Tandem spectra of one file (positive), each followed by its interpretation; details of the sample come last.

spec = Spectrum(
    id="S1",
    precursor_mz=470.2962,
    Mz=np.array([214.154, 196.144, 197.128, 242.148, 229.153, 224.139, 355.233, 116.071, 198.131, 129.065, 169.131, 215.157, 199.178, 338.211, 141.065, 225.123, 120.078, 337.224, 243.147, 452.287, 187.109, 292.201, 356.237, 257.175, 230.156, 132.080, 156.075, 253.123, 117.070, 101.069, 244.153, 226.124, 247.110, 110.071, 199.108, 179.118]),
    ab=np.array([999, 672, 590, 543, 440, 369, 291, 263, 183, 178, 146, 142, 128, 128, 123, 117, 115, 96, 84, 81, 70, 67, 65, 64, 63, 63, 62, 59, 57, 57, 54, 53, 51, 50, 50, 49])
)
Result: Ion formula probably C22H40N5O6+. Eluted at 236 s.
Peak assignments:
- 110.071 C5H8N3+
- 116.071 C5H10NO2+
- 117.070 C9H9+
- 129.065 C5H9N2O2+
- 132.080 C9H10N+
- 141.065 C6H9N2O2+
- 156.075 C6H10N3O2+
- 179.118 C10H15N2O+
- 196.144 C10H18N3O+
- 197.128 C10H17N2O2+
- 199.108 C9H15N2O3+
- 214.154 C10H20N3O2+
- 224.139 C11H18N3O2+
- 225.123 C11H17N2O3+
- 229.153 C11H21N2O3+
- 242.148 C11H20N3O3+
- 243.147 C15H19N2O+
- 292.201 C16H26N3O2+ (loss of C6H14N2O4)
- 338.211 C20H26N4O+•
- 355.233 C17H31N4O4+ (loss of C5H9NO2)
- 452.287 C22H38N5O5+ (loss of H2O)
Chance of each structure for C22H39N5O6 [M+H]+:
- Gln-Leu-Leu-Pro, CC(C)CC(NC(=O)C(N)CCC(N)=O)C(=O)NC(CC(C)C)C(=O)N1CCCC1C(=O)O, p=0.17
- not listed, p=0.83

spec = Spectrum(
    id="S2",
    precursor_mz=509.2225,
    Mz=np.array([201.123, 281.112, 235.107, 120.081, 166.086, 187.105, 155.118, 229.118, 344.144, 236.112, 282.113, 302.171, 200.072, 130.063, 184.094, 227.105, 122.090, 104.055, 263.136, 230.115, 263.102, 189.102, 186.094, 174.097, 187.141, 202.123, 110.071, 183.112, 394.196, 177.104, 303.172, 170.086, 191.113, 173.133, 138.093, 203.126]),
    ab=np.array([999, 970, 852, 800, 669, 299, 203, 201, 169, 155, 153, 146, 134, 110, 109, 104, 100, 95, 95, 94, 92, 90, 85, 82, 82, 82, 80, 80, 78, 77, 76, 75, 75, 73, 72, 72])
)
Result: Fragments with one fitting formula: 173.133 C13H17+, 155.118 C8H15N2O+, 120.081 C8H10N+. Eluted at 239 s.

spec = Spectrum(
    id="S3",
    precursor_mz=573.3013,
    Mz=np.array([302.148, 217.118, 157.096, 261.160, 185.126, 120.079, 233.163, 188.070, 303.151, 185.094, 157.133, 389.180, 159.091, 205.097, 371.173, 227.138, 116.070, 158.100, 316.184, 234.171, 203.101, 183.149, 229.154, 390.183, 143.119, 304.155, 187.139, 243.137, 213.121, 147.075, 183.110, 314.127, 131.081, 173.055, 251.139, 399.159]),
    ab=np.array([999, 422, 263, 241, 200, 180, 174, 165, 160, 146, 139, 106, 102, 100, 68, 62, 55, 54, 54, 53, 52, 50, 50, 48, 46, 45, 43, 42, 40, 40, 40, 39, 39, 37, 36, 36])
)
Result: Fragments with one fitting formula: 159.091 C10H11N2+, 116.070 C5H10NO2+. Eluted at 257 s.

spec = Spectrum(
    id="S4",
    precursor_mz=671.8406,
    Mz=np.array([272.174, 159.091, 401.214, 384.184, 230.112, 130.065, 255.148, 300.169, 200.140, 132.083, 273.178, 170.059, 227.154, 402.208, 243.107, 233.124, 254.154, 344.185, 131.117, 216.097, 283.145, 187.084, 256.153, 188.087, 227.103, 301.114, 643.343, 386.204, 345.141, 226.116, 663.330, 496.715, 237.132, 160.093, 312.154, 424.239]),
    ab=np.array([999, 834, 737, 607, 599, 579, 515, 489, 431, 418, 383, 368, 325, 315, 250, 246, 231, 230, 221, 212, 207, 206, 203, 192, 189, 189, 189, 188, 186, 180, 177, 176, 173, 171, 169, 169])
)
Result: Fragments with one fitting formula: 159.091 C10H11N2+, 130.065 C9H8N+. Eluted at 231 s.

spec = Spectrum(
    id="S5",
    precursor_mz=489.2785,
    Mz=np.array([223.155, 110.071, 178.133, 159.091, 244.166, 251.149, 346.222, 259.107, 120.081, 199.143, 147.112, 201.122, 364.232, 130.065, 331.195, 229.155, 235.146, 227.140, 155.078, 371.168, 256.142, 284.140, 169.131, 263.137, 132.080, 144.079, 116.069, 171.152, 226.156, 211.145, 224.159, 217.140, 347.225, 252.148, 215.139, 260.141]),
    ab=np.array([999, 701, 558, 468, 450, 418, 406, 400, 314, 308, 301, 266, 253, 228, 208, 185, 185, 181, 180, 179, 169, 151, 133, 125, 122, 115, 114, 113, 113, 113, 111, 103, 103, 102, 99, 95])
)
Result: Fragments with one fitting formula: 159.091 C10H11N2+, 147.112 C6H15N2O2+, 132.080 C9H10N+, 130.065 C9H8N+, 120.081 C8H10N+. Eluted at 236 s.

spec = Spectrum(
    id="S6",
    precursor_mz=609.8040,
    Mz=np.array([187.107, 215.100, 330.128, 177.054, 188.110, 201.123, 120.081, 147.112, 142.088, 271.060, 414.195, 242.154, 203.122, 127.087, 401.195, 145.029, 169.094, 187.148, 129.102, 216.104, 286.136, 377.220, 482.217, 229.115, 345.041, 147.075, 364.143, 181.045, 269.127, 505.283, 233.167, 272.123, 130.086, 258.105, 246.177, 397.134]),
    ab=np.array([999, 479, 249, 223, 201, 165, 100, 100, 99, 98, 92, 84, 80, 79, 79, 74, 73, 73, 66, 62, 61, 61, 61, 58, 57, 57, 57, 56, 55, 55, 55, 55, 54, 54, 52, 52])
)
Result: Fragments with one fitting formula: 147.112 C6H15N2O2+, 127.087 C6H11N2O+, 120.081 C8H10N+. Eluted at 252 s.

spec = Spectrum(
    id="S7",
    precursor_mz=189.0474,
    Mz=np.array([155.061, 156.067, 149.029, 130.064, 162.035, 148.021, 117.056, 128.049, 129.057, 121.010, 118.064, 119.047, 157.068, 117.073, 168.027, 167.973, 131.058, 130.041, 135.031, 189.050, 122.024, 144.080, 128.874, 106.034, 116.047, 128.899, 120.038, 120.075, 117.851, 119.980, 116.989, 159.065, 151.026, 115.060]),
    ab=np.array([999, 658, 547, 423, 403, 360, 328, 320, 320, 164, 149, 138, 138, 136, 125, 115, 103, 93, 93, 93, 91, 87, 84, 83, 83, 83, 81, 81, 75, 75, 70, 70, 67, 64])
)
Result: Ion formula probably C10H9N2S+. Eluted at 236 s.
Peak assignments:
- 117.056 C8H7N+•
- 118.064 C8H8N+ (loss of C2HNS)
- 121.010 C7H5S+ (loss of C3H4N2)
- 128.049 C9H6N+ (loss of CH3NS)
- 129.057 C9H7N+•
- 130.064 C9H8N+ (loss of CHNS)
- 148.021 C8H6NS+ (loss of C2H3N)
- 149.029 C8H7NS+•
- 155.061 C10H7N2+ (loss of H2S)
- 156.067 C10H8N2+•

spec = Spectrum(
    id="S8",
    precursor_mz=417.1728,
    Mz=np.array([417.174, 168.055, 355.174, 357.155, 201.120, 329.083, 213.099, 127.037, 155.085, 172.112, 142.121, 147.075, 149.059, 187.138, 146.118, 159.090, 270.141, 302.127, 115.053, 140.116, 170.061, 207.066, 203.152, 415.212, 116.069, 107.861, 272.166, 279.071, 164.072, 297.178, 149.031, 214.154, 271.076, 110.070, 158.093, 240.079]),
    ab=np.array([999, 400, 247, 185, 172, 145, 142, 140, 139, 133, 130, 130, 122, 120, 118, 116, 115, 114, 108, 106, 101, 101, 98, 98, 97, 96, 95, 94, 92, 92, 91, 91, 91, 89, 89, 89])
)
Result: Fragments with one fitting formula: 172.112 C12H14N+, 155.085 C12H11+, 147.075 C5H11N2O3+, 146.118 C7H16NO2+, 116.069 C5H10NO2+. Eluted at 243 s.

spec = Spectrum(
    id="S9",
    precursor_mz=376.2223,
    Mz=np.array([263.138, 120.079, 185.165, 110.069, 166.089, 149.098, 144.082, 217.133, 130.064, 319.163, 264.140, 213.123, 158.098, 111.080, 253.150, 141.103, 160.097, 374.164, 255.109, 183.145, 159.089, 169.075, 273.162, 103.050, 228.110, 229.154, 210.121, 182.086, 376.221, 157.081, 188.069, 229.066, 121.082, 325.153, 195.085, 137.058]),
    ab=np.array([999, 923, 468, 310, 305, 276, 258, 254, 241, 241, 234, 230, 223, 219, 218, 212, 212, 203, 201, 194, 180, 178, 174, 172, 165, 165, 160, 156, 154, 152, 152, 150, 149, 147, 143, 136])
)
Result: Ion formula probably C20H30N3O4+. Eluted at 251 s.

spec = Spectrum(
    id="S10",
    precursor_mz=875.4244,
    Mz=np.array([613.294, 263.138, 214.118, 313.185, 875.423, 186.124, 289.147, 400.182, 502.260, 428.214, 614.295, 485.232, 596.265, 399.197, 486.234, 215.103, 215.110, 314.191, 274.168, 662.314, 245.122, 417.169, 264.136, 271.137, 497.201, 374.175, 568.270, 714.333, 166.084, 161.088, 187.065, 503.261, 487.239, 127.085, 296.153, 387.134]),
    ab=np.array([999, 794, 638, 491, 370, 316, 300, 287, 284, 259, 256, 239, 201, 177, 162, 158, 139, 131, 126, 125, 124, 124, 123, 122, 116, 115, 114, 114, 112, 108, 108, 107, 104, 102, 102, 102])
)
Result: Ion formula probably C39H59N10O13+. Eluted at 241 s.
Peak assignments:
- 166.084 C7H10N4O+•
- 186.124 C8H16N3O2+
- 214.118 C9H16N3O3+
- 263.138 C14H19N2O3+
- 274.168 C16H22N2O2+•
- 875.423 C39H59N10O13+ precursor

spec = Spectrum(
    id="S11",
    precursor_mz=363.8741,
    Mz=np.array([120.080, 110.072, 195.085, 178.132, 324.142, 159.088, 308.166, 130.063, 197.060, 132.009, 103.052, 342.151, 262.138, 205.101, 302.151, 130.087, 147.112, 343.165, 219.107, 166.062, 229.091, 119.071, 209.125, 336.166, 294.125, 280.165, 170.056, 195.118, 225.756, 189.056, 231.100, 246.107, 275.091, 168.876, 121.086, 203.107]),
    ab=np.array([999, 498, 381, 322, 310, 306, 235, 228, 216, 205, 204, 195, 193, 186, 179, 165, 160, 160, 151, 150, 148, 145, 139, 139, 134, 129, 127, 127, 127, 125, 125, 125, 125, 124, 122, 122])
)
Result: Fragments with one fitting formula: 147.112 C6H15N2O2+, 130.087 C6H12NO2+, 120.080 C8H10N+. Eluted at 263 s.

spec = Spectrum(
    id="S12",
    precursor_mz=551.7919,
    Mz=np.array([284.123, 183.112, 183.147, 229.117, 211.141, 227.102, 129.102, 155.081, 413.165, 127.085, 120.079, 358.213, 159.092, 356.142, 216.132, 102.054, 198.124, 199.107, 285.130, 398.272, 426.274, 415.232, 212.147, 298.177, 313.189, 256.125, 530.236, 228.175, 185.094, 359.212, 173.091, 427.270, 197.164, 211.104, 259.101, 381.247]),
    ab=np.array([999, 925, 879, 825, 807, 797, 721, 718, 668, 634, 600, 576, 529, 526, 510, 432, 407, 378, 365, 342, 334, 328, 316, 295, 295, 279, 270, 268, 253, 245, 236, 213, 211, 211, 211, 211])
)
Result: Fragments with one fitting formula: 173.091 C7H13N2O3+, 102.054 C4H8NO2+. Eluted at 249 s.

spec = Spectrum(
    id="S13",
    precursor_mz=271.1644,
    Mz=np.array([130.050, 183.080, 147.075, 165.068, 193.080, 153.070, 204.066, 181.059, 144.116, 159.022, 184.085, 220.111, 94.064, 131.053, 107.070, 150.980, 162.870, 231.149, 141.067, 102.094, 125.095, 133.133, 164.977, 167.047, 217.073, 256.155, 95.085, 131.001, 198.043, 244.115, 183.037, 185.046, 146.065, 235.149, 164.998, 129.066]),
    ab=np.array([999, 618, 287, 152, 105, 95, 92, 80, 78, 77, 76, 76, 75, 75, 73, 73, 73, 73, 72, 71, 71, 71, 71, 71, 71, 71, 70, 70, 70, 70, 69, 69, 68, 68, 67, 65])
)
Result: Ion formula probably C13H23N2O4+. Eluted at 254 s.
Peak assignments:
- 94.064 C6H8N+ (loss of C7H15NO4)
- 95.085 C7H11+ (loss of C6H12N2O4)
- 107.070 C4H11O3+ (loss of C9H12N2O)
- 125.095 C8H13O+ (loss of C5H10N2O3)
- 129.066 C5H9N2O2+ (loss of C8H14O2)
- 130.050 C5H8NO3+ (loss of C8H15NO)
- 133.133 C6H17N2O+ (loss of C7H6O3)
- 147.075 C5H11N2O3+ (loss of C8H12O)
- 153.070 C12H9+ (loss of CH14N2O4)

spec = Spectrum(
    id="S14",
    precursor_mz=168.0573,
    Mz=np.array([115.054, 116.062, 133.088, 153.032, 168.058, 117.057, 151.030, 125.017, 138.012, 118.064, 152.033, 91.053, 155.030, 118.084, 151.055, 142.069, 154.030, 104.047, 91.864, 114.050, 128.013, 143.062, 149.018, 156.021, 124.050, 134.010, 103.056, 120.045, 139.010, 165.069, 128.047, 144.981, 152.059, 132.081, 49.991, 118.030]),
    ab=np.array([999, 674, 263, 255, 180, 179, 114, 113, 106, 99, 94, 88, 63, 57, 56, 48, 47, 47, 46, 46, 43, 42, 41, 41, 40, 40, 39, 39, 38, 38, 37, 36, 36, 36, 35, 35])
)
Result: Ion formula probably C9H11ClN+. This ion alone may not settle the call. Much of the strong signal is not assigned to this ion. Eluted at 260 s.

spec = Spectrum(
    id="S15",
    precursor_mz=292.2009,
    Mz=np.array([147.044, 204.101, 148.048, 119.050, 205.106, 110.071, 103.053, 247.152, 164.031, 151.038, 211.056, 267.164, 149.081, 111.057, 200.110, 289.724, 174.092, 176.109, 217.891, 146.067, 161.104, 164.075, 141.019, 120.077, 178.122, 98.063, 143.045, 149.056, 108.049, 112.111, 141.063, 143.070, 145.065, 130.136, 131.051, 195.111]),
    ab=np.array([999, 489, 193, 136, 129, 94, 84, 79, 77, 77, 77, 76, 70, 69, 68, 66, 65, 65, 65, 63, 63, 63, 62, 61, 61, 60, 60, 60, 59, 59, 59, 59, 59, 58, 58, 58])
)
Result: Ion formula probably C16H26N3O2+. Eluted at 246 s.
Peak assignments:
- 110.071 C5H8N3+ (loss of C11H18O2)
- 112.111 C7H14N+ (loss of C9H12N2O2)
- 120.077 C3H10N3O2+ (loss of C13H16)
- 145.065 C10H9O+ (loss of C6H17N3O)
- 147.044 C9H7O2+ (loss of C7H19N3)
- 174.092 C11H12NO+ (loss of C5H14N2O)
- 178.122 C11H16NO+ (loss of C5H10N2O)
- 195.111 C10H15N2O2+ (loss of C6H11N)
- 204.101 C12H14NO2+ (loss of C4H12N2)
Chance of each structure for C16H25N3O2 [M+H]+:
- NCCCCNCCCNC(=O)C=Cc1ccc(O)cc1 (in silico), p=0.09
- p-Coumaroyl spermidine, NCCCNCCCCNC(=O)C=Cc1ccc(O)cc1, p=0.06
- NCCCCNCCCNC(=O)C=Cc1cccc(O)c1 (in silico), p=0.03
- not listed, p=0.82

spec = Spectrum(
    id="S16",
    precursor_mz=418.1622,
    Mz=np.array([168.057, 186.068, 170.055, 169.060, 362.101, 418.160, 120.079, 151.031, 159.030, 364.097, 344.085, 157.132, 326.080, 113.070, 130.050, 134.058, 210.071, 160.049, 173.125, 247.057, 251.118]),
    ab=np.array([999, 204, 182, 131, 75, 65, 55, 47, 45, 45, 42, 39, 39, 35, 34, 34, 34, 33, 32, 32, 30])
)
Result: [M+H]+ of C19H28ClNO7; probably CC(NC(C)(C)C)C(OC1OC(C(=O)O)C(O)C(O)C1O)c1cccc(Cl)c1 or a near isomer. Class: Organooxygen compounds. Eluted at 240 s.
Peak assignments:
- 151.031 C9H8Cl+
- 168.057 C9H11ClN+
- 186.068 C9H13ClNO+
- 362.101 C15H21ClNO7+ (loss of C4H8)
- 418.160 C19H29ClNO7+ precursor
Chance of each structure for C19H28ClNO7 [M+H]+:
- CC(NC(C)(C)C)C(OC1OC(C(=O)O)C(O)C(O)C1O)c1cccc(Cl)c1, p=0.71
- CC(C(O)c1cccc(Cl)c1)N(C1OC(C(=O)O)C(O)C(O)C1O)C(C)(C)C, p=0.05
- not listed, p=0.24

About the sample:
Listed for the study as a whole: Homo sapiens, Rattus norvegicus
Mass spectrometer: maXis
Preparation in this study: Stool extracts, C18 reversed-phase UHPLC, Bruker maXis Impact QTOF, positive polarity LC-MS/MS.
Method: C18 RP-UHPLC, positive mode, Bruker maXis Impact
Material: stool
Dataset: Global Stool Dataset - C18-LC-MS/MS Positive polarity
Keywords: Stool
